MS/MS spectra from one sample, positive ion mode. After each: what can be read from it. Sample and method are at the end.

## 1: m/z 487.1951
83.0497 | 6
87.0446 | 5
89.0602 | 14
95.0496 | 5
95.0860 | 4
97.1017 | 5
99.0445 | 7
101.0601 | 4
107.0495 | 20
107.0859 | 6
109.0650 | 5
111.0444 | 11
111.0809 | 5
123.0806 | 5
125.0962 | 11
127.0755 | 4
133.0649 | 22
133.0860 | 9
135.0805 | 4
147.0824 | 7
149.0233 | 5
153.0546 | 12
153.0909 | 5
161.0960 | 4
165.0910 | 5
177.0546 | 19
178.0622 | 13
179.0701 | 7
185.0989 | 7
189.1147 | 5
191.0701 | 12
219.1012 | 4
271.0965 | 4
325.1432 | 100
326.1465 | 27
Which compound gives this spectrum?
Ion formula probably C26H31O9+. A better scan would help confirm this. Observed at 3.7 min.
Annotated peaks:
  m/z 83.0497 C5H7O+
  m/z 87.0446 C4H7O2+
  m/z 89.0602 C4H9O2+
  m/z 95.0496 C6H7O+
  m/z 95.0860 C7H11+
  m/z 97.1017 C7H13+
  m/z 99.0445 C5H7O2+
  m/z 101.0601 C5H9O2+
  m/z 107.0495 C7H7O+
  m/z 107.0859 C8H11+
  m/z 109.0650 C7H9O+
  m/z 111.0444 C6H7O2+
  m/z 111.0809 C7H11O+
  m/z 123.0806 C8H11O+
  m/z 125.0962 C8H13O+
  m/z 127.0755 C7H11O2+
  m/z 133.0649 C9H9O+
  m/z 135.0805 C9H11O+
  m/z 149.0233 C8H5O3+
  m/z 153.0546 C8H9O3+
  m/z 153.0909 C9H13O2+
  m/z 161.0960 C11H13O+
  m/z 165.0910 C10H13O2+
  m/z 177.0546 C10H9O3+
  m/z 178.0622 C10H10O3+•
  m/z 179.0701 C10H11O3+
  m/z 191.0701 C11H11O3+
  m/z 219.1012 C13H15O3+
  m/z 271.0965 C16H15O4+
  m/z 325.1432 C20H21O4+

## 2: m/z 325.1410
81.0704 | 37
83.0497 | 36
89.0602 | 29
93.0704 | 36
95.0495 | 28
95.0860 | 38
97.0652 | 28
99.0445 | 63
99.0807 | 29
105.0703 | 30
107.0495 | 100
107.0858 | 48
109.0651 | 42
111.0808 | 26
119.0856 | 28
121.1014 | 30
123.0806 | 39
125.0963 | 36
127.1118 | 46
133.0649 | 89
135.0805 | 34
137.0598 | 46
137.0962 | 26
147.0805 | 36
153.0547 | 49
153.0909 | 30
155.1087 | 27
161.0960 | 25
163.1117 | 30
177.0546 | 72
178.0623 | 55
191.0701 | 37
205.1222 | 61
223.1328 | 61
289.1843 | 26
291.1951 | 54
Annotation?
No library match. Candidate ion formulas, none certain: C13H26O7P+ (89% of fragment height); C18H22NaO4+ (95% of fragment height). Low-mass fragments fit 163.1117 C11H15O+, 153.0547 C8H9O3+, 137.0962 C9H13O+, 135.0805 C9H11O+, 127.1118 C8H15O+, 125.0963 C8H13O+, 123.0806 C8H11O+, 121.1014 C9H13+, 119.0856 C9H11+, 111.0808 C7H11O+, 109.0651 C7H9O+, 107.0858 C8H11+, 107.0495 C7H7O+, 105.0703 C8H9+, 99.0807 C6H11O+, 99.0445 C5H7O2+, 97.0652 C6H9O+, 95.0860 C7H11+, 95.0495 C6H7O+, 93.0704 C7H9+, 89.0602 C4H9O2+, 83.0497 C5H7O+, 81.0704 C6H9+. Observed at 3.7 min.

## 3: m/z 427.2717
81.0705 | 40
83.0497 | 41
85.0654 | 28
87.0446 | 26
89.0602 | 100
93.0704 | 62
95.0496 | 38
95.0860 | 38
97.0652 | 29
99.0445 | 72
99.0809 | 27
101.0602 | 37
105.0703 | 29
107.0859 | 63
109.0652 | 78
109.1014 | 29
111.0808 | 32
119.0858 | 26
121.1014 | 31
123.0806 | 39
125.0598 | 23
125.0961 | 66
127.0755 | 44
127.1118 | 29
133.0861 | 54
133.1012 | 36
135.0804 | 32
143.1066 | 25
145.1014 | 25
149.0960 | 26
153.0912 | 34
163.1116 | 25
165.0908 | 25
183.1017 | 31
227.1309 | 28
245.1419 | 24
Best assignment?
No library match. No formula scored well. Low-mass fragments fit 149.0960 C10H13O+, 145.1014 C11H13+, 143.1066 C8H15O2+, 135.0804 C9H11O+, 127.1118 C8H15O+, 127.0755 C7H11O2+, 125.0961 C8H13O+, 125.0598 C7H9O2+, 123.0806 C8H11O+, 121.1014 C9H13+, 119.0858 C9H11+, 111.0808 C7H11O+, 109.1014 C8H13+, 109.0652 C7H9O+, 107.0859 C8H11+, 105.0703 C8H9+, 101.0602 C5H9O2+, 99.0809 C6H11O+, 99.0445 C5H7O2+, 97.0652 C6H9O+, 95.0860 C7H11+, 95.0496 C6H7O+, 93.0704 C7H9+, 89.0602 C4H9O2+, 87.0446 C4H7O2+, 85.0654 C5H9O+, 83.0497 C5H7O+, 81.0705 C6H9+. Observed at 3.7 min.

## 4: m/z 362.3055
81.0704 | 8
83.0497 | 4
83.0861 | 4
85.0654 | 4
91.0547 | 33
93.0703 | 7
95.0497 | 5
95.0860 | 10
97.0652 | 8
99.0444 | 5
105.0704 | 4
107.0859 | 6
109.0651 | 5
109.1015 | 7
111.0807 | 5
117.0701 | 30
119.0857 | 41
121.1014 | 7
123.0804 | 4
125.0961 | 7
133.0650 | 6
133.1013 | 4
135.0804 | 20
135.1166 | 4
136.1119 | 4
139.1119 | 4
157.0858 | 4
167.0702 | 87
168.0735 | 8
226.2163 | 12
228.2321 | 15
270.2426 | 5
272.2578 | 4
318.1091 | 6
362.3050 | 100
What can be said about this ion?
Ion formula probably C23H40NO2+. Observed at 3.7 min.
Annotated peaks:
  m/z 81.0704 C6H9+
  m/z 83.0497 C5H7O+
  m/z 83.0861 C6H11+
  m/z 85.0654 C5H9O+
  m/z 91.0547 C7H7+
  m/z 93.0703 C7H9+
  m/z 95.0497 C6H7O+
  m/z 95.0860 C7H11+
  m/z 97.0652 C6H9O+
  m/z 99.0444 C5H7O2+
  m/z 105.0704 C8H9+
  m/z 107.0859 C8H11+
  m/z 109.0651 C7H9O+
  m/z 109.1015 C8H13+
  m/z 111.0807 C7H11O+
  m/z 117.0701 C9H9+
  m/z 119.0857 C9H11+
  m/z 121.1014 C9H13+
  m/z 123.0804 C8H11O+
  m/z 125.0961 C8H13O+
  m/z 133.0650 C9H9O+
  m/z 135.0804 C9H11O+
  m/z 135.1166 C10H15+
  m/z 136.1119 C9H14N+
  m/z 139.1119 C9H15O+
  m/z 226.2163 C14H28NO+
  m/z 228.2321 C14H30NO+
  m/z 270.2426 C16H32NO2+ (C7H8 lost)
  m/z 272.2578 C16H34NO2+ (C7H6 lost)
  m/z 362.3050 C23H40NO2+ (precursor)

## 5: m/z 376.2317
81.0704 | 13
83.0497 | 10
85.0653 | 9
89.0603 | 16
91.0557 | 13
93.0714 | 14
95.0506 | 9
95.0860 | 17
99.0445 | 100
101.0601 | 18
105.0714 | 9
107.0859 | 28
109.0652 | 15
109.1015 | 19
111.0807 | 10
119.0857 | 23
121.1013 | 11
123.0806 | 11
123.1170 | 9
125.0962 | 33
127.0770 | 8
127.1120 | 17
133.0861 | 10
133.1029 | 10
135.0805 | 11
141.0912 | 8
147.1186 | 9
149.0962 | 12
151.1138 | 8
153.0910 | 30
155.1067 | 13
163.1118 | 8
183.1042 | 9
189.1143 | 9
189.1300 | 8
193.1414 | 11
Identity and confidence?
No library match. Candidate ion formulas, none certain: C18H34NO7+ (88% of fragment height). Low-mass fragments fit 163.1118 C11H15O+, 155.1067 C9H15O2+, 149.0962 C10H13O+, 141.0912 C8H13O2+, 135.0805 C9H11O+, 127.1120 C8H15O+, 125.0962 C8H13O+, 123.1170 C9H15+, 123.0806 C8H11O+, 121.1013 C9H13+, 119.0857 C9H11+, 111.0807 C7H11O+, 109.1015 C8H13+, 109.0652 C7H9O+, 107.0859 C8H11+, 101.0601 C5H9O2+, 99.0445 C5H7O2+, 95.0860 C7H11+, 89.0603 C4H9O2+, 85.0653 C5H9O+, 83.0497 C5H7O+, 81.0704 C6H9+. Observed at 3.7 min.

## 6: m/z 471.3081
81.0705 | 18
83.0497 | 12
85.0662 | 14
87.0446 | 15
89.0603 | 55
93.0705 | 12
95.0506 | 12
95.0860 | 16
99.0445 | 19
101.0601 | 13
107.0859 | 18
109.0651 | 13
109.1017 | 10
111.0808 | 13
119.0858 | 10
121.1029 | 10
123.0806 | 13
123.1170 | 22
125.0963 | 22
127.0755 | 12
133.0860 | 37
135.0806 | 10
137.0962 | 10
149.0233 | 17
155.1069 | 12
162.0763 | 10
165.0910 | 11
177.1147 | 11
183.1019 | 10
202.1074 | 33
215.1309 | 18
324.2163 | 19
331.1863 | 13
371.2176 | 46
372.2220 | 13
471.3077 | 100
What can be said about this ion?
Ion formula probably C24H43N2O7+. A better scan would help confirm this. Observed at 3.7 min.
Annotated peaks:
  m/z 81.0705 C6H9+
  m/z 83.0497 C5H7O+
  m/z 87.0446 C4H7O2+
  m/z 93.0705 C7H9+
  m/z 95.0860 C7H11+
  m/z 99.0445 C5H7O2+
  m/z 101.0601 C5H9O2+
  m/z 107.0859 C8H11+
  m/z 109.0651 C7H9O+
  m/z 109.1017 C8H13+
  m/z 111.0808 C7H11O+
  m/z 119.0858 C9H11+
  m/z 123.0806 C8H11O+
  m/z 123.1170 C9H15+
  m/z 125.0963 C8H13O+
  m/z 127.0755 C7H11O2+
  m/z 135.0806 C9H11O+
  m/z 137.0962 C9H13O+
  m/z 149.0233 C8H5O3+
  m/z 155.1069 C9H15O2+
  m/z 162.0763 C6H12NO4+
  m/z 165.0910 C10H13O2+
  m/z 183.1019 C10H15O3+
  m/z 202.1074 C9H16NO4+
  m/z 215.1309 C14H17NO+•
  m/z 324.2163 C18H30NO4+
  m/z 331.1863 C15H27N2O6+
  m/z 371.2176 C18H31N2O6+
  m/z 471.3077 C24H43N2O7+ (precursor)

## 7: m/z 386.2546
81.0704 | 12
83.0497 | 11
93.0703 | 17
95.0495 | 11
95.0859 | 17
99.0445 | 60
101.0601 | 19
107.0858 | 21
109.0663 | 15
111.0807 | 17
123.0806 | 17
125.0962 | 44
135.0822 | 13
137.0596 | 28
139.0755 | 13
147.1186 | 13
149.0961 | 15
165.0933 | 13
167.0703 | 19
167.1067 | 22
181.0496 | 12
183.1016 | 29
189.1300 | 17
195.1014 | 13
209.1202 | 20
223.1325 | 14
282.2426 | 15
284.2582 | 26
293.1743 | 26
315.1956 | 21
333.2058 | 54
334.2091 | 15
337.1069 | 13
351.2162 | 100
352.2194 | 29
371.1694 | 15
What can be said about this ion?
Ion formula probably C20H36NO6+. A better scan would help confirm this. Observed at 3.8 min.
Annotated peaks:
  m/z 81.0704 C6H9+
  m/z 83.0497 C5H7O+
  m/z 93.0703 C7H9+
  m/z 95.0495 C6H7O+
  m/z 95.0859 C7H11+
  m/z 99.0445 C5H7O2+
  m/z 101.0601 C5H9O2+
  m/z 107.0858 C8H11+
  m/z 111.0807 C7H11O+
  m/z 123.0806 C8H11O+
  m/z 125.0962 C8H13O+
  m/z 137.0596 C8H9O2+
  m/z 139.0755 C8H11O2+
  m/z 149.0961 C10H13O+
  m/z 167.0703 C9H11O3+
  m/z 167.1067 C10H15O2+
  m/z 181.0496 C9H9O4+
  m/z 183.1016 C10H15O3+
  m/z 195.1014 C11H15O3+
  m/z 209.1202 C15H15N+•
  m/z 223.1325 C13H19O3+
  m/z 282.2426 C17H32NO2+
  m/z 284.2582 C17H34NO2+
  m/z 293.1743 C17H25O4+ (C3H11NO2 lost)
  m/z 315.1956 C20H27O3+ (H9NO3 lost)
  m/z 333.2058 C20H29O4+ (2 H2O + NH3 lost)
  m/z 351.2162 C20H31O5+ (H2O + NH3 lost)

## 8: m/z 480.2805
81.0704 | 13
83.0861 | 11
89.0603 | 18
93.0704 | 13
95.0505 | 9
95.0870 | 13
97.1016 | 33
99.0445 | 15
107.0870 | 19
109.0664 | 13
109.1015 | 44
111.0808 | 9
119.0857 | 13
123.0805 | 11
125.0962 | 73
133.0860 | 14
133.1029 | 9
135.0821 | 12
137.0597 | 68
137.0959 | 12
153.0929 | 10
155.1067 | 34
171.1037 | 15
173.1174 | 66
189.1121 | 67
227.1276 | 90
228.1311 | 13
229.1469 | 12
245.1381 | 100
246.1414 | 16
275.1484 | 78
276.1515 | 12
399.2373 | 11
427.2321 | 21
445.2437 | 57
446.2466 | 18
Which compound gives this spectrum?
Ion formula probably C22H42NO10+. Observed at 3.8 min.
Annotated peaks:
  m/z 81.0704 C6H9+
  m/z 83.0861 C6H11+
  m/z 89.0603 C4H9O2+
  m/z 93.0704 C7H9+
  m/z 97.1016 C7H13+
  m/z 99.0445 C5H7O2+
  m/z 109.1015 C8H13+
  m/z 111.0808 C7H11O+
  m/z 119.0857 C9H11+
  m/z 123.0805 C8H11O+
  m/z 125.0962 C8H13O+
  m/z 137.0597 C8H9O2+
  m/z 137.0959 C9H13O+
  m/z 155.1067 C9H15O2+
  m/z 171.1037 C12H13N+•
  m/z 173.1174 C9H17O3+
  m/z 189.1121 C9H17O4+
  m/z 227.1276 C12H19O4+
  m/z 229.1469 C15H19NO+•
  m/z 245.1381 C12H21O5+
  m/z 275.1484 C13H23O6+
  m/z 399.2373 C21H35O7+ (CH7NO3 lost)
  m/z 427.2321 C22H35O8+ (2 H2O + NH3 lost)
  m/z 445.2437 C22H37O9+ (H2O + NH3 lost)

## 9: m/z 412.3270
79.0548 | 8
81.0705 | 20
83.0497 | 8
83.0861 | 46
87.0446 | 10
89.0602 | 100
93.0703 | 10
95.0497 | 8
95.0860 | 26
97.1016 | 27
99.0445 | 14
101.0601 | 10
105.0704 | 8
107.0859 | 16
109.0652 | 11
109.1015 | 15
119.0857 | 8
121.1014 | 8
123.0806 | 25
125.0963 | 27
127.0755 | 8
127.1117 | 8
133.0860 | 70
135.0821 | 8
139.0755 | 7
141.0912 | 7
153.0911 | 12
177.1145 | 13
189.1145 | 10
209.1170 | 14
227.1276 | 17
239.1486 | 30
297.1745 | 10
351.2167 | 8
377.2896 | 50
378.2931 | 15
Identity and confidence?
Ion formula probably C20H46NO7+. This spectrum alone may not be enough to confirm it. Observed at 3.8 min.
Chance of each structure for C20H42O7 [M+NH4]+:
  CCOC(C)COC(C)COC(C)COC(C)COC(C)COC(C)CO, p=21%
  CCOCC(C)OCC(C)OCC(C)OCC(C)OCC(C)OCC(C)O, p=12%
  not listed, p=67%
Annotated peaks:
  m/z 79.0548 C6H7+
  m/z 81.0705 C6H9+
  m/z 83.0497 C5H7O+
  m/z 83.0861 C6H11+
  m/z 87.0446 C4H7O2+
  m/z 89.0602 C4H9O2+
  m/z 93.0703 C7H9+
  m/z 95.0497 C6H7O+
  m/z 95.0860 C7H11+
  m/z 97.1016 C7H13+
  m/z 99.0445 C5H7O2+
  m/z 101.0601 C5H9O2+
  m/z 105.0704 C8H9+
  m/z 107.0859 C8H11+
  m/z 109.0652 C7H9O+
  m/z 109.1015 C8H13+
  m/z 119.0857 C9H11+
  m/z 121.1014 C9H13+
  m/z 123.0806 C8H11O+
  m/z 125.0963 C8H13O+
  m/z 127.0755 C7H11O2+
  m/z 127.1117 C8H15O+
  m/z 139.0755 C8H11O2+
  m/z 141.0912 C8H13O2+
  m/z 153.0911 C9H13O2+
  m/z 177.1145 C11H15NO+•
  m/z 209.1170 C12H17O3+
  m/z 239.1486 C10H23O6+
  m/z 377.2896 C20H41O6+ (H2O + NH3 lost)

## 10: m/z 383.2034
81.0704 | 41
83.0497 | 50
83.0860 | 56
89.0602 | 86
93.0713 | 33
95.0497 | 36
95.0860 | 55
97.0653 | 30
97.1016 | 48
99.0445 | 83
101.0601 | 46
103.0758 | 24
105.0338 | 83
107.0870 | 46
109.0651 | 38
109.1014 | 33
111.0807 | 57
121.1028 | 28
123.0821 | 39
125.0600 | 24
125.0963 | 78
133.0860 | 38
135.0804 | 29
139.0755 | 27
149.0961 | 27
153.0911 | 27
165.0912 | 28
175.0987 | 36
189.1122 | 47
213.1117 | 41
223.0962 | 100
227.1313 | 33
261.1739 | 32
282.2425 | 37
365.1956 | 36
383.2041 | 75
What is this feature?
Ion formula probably C18H32NaO7+. This spectrum alone may not be enough to confirm it. Observed at 3.8 min.
Chance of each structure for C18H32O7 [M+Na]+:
  Tributyl citrate, CCCCOC(=O)CC(O)(CC(=O)OCCCC)C(=O)OCCCC, p=43%
  not listed, p=57%
Annotated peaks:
  m/z 81.0704 C6H9+
  m/z 83.0497 C5H7O+
  m/z 83.0860 C6H11+
  m/z 89.0602 C4H9O2+
  m/z 95.0497 C6H7O+
  m/z 95.0860 C7H11+
  m/z 97.0653 C6H9O+
  m/z 97.1016 C7H13+
  m/z 99.0445 C5H7O2+
  m/z 101.0601 C5H9O2+
  m/z 103.0758 C5H11O2+
  m/z 105.0338 C7H5O+
  m/z 109.0651 C7H9O+
  m/z 109.1014 C8H13+
  m/z 111.0807 C7H11O+
  m/z 125.0600 C7H9O2+
  m/z 125.0963 C8H13O+
  m/z 135.0804 C9H11O+
  m/z 139.0755 C8H11O2+
  m/z 149.0961 C10H13O+
  m/z 153.0911 C9H13O2+
  m/z 165.0912 C10H13O2+
  m/z 189.1122 C9H17O4+
  m/z 213.1117 C11H17O4+
  m/z 383.2041 C18H32NaO7+ (precursor)

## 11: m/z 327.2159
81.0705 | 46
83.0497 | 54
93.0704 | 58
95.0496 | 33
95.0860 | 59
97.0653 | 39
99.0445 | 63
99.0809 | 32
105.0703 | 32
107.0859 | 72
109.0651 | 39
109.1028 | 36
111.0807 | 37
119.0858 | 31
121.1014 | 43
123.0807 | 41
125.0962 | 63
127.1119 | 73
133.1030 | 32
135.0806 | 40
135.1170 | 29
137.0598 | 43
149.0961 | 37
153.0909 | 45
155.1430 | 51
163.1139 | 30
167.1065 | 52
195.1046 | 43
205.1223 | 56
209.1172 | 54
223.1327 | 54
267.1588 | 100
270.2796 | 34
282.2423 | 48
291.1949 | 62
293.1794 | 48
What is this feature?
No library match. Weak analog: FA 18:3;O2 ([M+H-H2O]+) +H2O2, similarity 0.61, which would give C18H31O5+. Candidate ion formulas, none certain: C18H31O5+ (86% of fragment height). Assuming C18H31O5+: fragments: 291.1949 C18H27O3+, 267.1588 C15H23O4+, 223.1327 C13H19O3+, 209.1172 C12H17O3+, 167.1065 C10H15O2+, 155.1430 C10H19O+, 153.0909 C9H13O2+, 149.0961 C10H13O+, 137.0598 C8H9O2+, 135.1170 C10H15+, 135.0806 C9H11O+, 127.1119 C8H15O+, 125.0962 C8H13O+, 123.0807 C8H11O+, 121.1014 C9H13+, 119.0858 C9H11+, 111.0807 C7H11O+, 109.0651 C7H9O+, 107.0859 C8H11+, 105.0703 C8H9+, 99.0809 C6H11O+, 99.0445 C5H7O2+, 97.0653 C6H9O+, 95.0860 C7H11+, 95.0496 C6H7O+, 93.0704 C7H9+, 83.0497 C5H7O+, 81.0705 C6H9+. Losses from the precursor: 2 H2O to 291.1949. Observed at 3.8 min.

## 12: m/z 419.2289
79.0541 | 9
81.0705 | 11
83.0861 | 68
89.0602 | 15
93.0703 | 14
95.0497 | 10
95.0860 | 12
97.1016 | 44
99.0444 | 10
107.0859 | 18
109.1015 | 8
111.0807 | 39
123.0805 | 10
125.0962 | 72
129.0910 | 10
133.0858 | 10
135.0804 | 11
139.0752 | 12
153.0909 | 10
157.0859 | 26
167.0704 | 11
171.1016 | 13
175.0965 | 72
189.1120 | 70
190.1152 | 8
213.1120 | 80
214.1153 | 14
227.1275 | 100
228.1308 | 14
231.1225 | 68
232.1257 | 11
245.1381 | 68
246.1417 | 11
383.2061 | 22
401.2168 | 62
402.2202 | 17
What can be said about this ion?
Ion formula probably C20H35O9+. Observed at 3.8 min.
Annotated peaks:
  m/z 79.0541 C6H7+
  m/z 81.0705 C6H9+
  m/z 83.0861 C6H11+
  m/z 89.0602 C4H9O2+
  m/z 93.0703 C7H9+
  m/z 95.0497 C6H7O+
  m/z 95.0860 C7H11+
  m/z 97.1016 C7H13+
  m/z 99.0444 C5H7O2+
  m/z 107.0859 C8H11+
  m/z 109.1015 C8H13+
  m/z 111.0807 C7H11O+
  m/z 123.0805 C8H11O+
  m/z 125.0962 C8H13O+
  m/z 129.0910 C7H13O2+
  m/z 135.0804 C9H11O+
  m/z 139.0752 C8H11O2+
  m/z 153.0909 C9H13O2+
  m/z 157.0859 C8H13O3+
  m/z 167.0704 C9H11O3+
  m/z 171.1016 C9H15O3+
  m/z 175.0965 C8H15O4+
  m/z 189.1120 C9H17O4+
  m/z 213.1120 C11H17O4+
  m/z 227.1275 C12H19O4+
  m/z 231.1225 C11H19O5+
  m/z 245.1381 C12H21O5+
  m/z 383.2061 C20H31O7+ (2 H2O lost)
  m/z 401.2168 C20H33O8+ (H2O lost)

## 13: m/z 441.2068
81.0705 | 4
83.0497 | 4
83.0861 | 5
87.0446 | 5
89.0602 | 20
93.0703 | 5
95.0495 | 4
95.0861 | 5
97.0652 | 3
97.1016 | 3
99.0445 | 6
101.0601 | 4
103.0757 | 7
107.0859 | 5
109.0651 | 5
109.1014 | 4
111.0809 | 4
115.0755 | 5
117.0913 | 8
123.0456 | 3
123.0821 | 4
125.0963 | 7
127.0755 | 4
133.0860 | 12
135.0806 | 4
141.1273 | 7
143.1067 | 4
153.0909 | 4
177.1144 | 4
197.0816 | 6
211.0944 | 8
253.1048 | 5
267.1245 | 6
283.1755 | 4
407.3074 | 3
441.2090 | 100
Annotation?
Ion formula probably C20H34NaO9+. Observed at 3.8 min.
Annotated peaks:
  m/z 81.0705 C6H9+
  m/z 83.0497 C5H7O+
  m/z 83.0861 C6H11+
  m/z 87.0446 C4H7O2+
  m/z 89.0602 C4H9O2+
  m/z 93.0703 C7H9+
  m/z 95.0495 C6H7O+
  m/z 95.0861 C7H11+
  m/z 97.0652 C6H9O+
  m/z 97.1016 C7H13+
  m/z 99.0445 C5H7O2+
  m/z 101.0601 C5H9O2+
  m/z 103.0757 C5H11O2+
  m/z 107.0859 C8H11+
  m/z 109.0651 C7H9O+
  m/z 109.1014 C8H13+
  m/z 111.0809 C7H11O+
  m/z 115.0755 C6H11O2+
  m/z 117.0913 C6H13O2+
  m/z 125.0963 C8H13O+
  m/z 127.0755 C7H11O2+
  m/z 135.0806 C9H11O+
  m/z 141.1273 C9H17O+
  m/z 143.1067 C8H15O2+
  m/z 153.0909 C9H13O2+
  m/z 197.0816 C10H13O4+
  m/z 211.0944 C9H16NaO4+
  m/z 253.1048 C11H18NaO5+
  m/z 283.1755 C12H27O7+
  m/z 441.2090 C20H34NaO9+ (precursor)

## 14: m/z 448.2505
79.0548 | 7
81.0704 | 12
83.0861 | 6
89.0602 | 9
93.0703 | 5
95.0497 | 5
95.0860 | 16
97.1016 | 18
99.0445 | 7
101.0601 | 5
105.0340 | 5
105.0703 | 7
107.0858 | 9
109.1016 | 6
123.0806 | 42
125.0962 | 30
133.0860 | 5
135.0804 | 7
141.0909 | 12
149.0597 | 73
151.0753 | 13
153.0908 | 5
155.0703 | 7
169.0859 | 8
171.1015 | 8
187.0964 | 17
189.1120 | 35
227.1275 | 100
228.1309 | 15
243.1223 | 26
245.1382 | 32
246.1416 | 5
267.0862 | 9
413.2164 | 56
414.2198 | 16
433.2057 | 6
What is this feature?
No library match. No formula scored well. Low-mass fragments fit 155.0703 C8H11O3+, 135.0804 C9H11O+, 125.0962 C8H13O+, 123.0806 C8H11O+, 109.1016 C8H13+, 107.0858 C8H11+, 105.0703 C8H9+, 101.0601 C5H9O2+, 99.0445 C5H7O2+, 97.1016 C7H13+, 95.0860 C7H11+, 95.0497 C6H7O+, 93.0703 C7H9+, 89.0602 C4H9O2+, 83.0861 C6H11+, 81.0704 C6H9+, 79.0548 C6H7+. Observed at 3.8 min.

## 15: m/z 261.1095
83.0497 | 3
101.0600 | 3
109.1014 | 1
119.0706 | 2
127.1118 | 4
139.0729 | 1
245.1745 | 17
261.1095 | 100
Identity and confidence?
Ion formula probably C13H18NaO4+. A better scan would help confirm this. Observed at 3.8 min.

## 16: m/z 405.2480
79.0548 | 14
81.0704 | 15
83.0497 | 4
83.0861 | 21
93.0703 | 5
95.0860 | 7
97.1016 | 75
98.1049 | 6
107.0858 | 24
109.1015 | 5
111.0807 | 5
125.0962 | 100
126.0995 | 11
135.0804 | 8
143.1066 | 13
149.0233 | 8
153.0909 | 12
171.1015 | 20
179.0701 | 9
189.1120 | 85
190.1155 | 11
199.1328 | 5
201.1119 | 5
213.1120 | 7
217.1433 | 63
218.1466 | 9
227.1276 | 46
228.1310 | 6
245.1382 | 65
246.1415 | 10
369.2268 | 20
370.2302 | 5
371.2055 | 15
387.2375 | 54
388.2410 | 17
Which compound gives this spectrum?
Ion formula probably C20H37O8+. Observed at 3.8 min.
Annotated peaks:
  m/z 79.0548 C6H7+
  m/z 81.0704 C6H9+
  m/z 83.0497 C5H7O+
  m/z 83.0861 C6H11+
  m/z 93.0703 C7H9+
  m/z 95.0860 C7H11+
  m/z 97.1016 C7H13+
  m/z 107.0858 C8H11+
  m/z 109.1015 C8H13+
  m/z 111.0807 C7H11O+
  m/z 125.0962 C8H13O+
  m/z 135.0804 C9H11O+
  m/z 143.1066 C8H15O2+
  m/z 149.0233 C8H5O3+
  m/z 153.0909 C9H13O2+
  m/z 171.1015 C9H15O3+
  m/z 179.0701 C10H11O3+
  m/z 189.1120 C9H17O4+
  m/z 199.1328 C11H19O3+
  m/z 201.1119 C10H17O4+
  m/z 213.1120 C11H17O4+
  m/z 217.1433 C11H21O4+
  m/z 227.1276 C12H19O4+
  m/z 245.1382 C12H21O5+
  m/z 369.2268 C20H33O6+ (2 H2O lost)
  m/z 371.2055 C19H31O7+ (CH6O lost)
  m/z 387.2375 C20H35O7+ (H2O lost)

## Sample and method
Listed for the study as a whole: Homo sapiens, environmental samples
MS platform: Orbitrap (Q-Exactive)
Study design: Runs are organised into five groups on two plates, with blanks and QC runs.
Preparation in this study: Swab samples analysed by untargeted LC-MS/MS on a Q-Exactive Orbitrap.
Material: swab
MassIVE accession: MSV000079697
